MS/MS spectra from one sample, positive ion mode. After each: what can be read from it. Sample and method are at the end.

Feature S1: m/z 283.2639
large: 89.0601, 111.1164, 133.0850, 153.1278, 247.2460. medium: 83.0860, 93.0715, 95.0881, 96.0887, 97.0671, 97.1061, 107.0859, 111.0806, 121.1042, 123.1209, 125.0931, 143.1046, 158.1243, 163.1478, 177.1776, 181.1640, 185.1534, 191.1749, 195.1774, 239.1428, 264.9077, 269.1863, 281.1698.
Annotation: The ion is C18H35O2+. Much of the strong signal is not assigned to this ion. Observed at 36 s.

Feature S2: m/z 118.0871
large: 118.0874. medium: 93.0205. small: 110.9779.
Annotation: Best ion formula, uncertain: C5H12NO2+. This scan alone may not settle the call. Observed at 48 s.

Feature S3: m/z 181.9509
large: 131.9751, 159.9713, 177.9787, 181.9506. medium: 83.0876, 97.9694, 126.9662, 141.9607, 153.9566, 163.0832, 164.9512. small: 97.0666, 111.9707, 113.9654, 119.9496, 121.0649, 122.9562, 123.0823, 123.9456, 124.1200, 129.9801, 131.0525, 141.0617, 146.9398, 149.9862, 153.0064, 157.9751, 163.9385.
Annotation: Neutral losses: CO to 153.9566. Formula: undetermined. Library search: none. Observed at 49 s.

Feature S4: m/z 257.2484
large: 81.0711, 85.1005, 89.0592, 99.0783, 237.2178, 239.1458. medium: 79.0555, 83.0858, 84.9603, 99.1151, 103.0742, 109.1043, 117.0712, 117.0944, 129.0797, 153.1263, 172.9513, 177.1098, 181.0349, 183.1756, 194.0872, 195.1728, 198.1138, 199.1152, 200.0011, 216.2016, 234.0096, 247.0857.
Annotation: Low-mass fragments fit 89.0592 C4H9O2+, 85.1005 C6H13+, 83.0858 C6H11+. Often a marker: 89.0592 (polyethylene glycol unit); isomers are possible. Formula: undetermined. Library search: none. Observed at 36 s.

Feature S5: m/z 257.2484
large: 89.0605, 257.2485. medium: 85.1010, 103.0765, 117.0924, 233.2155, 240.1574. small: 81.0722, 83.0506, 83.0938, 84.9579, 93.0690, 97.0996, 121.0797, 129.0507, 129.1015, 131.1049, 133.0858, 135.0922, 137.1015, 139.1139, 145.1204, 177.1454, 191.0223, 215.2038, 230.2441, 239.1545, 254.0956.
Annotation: Low-mass fragments fit 89.0605 C4H9O2+, 85.1010 C6H13+. Often a marker: 89.0605 (polyethylene glycol unit); isomers are possible. Formula: undetermined. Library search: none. Observed at 40 s.

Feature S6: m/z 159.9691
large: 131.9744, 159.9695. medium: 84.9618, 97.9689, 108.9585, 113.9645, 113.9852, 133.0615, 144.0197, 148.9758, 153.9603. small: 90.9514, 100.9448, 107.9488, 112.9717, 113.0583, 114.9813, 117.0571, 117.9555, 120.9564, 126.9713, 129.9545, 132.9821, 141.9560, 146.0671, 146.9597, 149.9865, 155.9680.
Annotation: Likely inorganic or metal-containing ion. This scan alone may not settle the call. Observed at 38 s.

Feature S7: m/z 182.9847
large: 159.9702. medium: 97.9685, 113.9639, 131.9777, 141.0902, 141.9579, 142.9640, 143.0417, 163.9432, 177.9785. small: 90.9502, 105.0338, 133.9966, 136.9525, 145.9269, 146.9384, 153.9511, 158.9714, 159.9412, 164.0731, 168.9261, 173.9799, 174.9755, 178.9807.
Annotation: Likely inorganic or metal-containing ion. Observed at 43 s.

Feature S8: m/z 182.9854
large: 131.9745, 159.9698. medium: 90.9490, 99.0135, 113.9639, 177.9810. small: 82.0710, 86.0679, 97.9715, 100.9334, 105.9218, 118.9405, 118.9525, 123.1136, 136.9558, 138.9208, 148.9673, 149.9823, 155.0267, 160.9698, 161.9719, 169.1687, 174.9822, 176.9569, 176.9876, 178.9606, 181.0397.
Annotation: Likely inorganic or metal-containing ion. This scan alone may not settle the call. Observed at 47 s.

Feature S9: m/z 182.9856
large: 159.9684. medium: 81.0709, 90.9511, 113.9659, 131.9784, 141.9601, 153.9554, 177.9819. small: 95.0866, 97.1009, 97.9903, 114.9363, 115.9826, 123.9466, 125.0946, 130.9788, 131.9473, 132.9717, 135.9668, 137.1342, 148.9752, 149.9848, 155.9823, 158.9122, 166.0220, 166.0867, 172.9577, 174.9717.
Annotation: Likely inorganic or metal-containing ion. This scan alone may not settle the call. Observed at 41 s.

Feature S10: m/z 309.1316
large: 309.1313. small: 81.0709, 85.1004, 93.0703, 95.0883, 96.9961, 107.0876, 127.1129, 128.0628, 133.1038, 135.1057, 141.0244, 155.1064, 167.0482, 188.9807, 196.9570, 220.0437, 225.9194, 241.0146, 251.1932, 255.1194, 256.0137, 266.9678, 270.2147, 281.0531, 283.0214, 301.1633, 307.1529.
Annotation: Best ion formula, uncertain: C11H21N2O8+. This spectrum alone may not be enough to confirm it. Observed at 48 s.

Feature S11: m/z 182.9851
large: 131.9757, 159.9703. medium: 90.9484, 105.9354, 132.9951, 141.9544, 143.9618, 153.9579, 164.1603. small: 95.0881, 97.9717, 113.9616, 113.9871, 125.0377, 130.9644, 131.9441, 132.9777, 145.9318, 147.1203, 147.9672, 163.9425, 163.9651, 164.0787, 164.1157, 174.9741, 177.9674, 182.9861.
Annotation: Likely inorganic or metal-containing ion. This scan alone may not settle the call. Observed at 43 s.

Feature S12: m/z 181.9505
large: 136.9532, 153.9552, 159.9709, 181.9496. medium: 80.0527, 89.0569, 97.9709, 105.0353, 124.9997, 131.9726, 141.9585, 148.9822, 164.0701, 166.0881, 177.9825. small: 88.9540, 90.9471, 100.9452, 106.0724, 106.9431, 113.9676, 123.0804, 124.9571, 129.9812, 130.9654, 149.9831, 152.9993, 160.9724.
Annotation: Neutral losses: CO to 153.9552. Formula: undetermined. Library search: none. Observed at 48 s.

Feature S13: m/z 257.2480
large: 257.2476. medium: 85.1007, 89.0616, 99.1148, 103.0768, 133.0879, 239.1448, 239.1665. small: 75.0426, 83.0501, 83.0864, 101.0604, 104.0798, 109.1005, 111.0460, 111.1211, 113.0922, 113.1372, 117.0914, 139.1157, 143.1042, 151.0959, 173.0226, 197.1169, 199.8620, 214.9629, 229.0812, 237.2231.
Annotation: The ion is C16H33O2+. Observed at 42 s.

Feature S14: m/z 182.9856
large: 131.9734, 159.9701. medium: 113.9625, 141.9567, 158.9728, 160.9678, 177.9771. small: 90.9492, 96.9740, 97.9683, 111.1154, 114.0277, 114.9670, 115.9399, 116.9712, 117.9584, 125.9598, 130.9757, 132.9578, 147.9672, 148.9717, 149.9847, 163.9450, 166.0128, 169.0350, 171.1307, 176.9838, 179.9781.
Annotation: Likely inorganic or metal-containing ion. This scan alone may not settle the call. Observed at 33 s.

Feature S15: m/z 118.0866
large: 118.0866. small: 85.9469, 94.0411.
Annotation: Best ion formula, uncertain: C5H12NO2+. This scan alone may not settle the call. Observed at 50 s.

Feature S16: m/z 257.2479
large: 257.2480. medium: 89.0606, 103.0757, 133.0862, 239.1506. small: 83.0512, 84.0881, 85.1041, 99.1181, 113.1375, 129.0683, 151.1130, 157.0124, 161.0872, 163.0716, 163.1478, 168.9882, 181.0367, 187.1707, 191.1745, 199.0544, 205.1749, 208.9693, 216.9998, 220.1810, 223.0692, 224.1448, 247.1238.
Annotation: Best ion formula, uncertain: C16H33O2+. Observed at 42 s.

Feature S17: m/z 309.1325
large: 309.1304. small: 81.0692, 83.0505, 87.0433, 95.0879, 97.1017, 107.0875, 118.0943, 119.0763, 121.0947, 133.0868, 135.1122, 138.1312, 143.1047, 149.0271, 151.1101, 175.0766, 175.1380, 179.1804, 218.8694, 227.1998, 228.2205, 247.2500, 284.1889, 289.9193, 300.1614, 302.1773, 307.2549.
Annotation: Low-mass fragments fit 135.1122 C5H15N2O2+, 133.0868 C6H13O3+, 97.1017 C7H13+, 87.0433 C4H7O2+, 81.0692 C6H9+. Often a marker: 133.0868 (polyethylene glycol unit); isomers are possible. Formula: undetermined. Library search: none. Observed at 43 s.

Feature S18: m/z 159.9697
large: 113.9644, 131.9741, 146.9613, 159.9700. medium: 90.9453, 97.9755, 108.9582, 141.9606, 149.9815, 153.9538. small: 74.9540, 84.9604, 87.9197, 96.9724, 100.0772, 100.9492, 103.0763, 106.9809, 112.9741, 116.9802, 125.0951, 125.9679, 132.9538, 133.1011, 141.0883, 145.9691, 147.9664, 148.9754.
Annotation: Best ion formula, uncertain: C4H2NO4S+. Observed at 34 s.

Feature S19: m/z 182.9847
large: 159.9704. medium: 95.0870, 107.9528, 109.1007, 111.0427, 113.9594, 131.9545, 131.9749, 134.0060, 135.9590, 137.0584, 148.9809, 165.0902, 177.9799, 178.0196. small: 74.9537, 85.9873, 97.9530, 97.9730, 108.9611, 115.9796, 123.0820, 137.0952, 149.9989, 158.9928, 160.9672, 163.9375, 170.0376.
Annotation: Likely inorganic or metal-containing ion. This scan alone may not settle the call. Observed at 46 s.

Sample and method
Mass spectrometer: maXis
Run type: blank
Method: RP C18 LC-MS/MS positive, maXis qTOF
Project: AMG 500 antibiotics 09222016
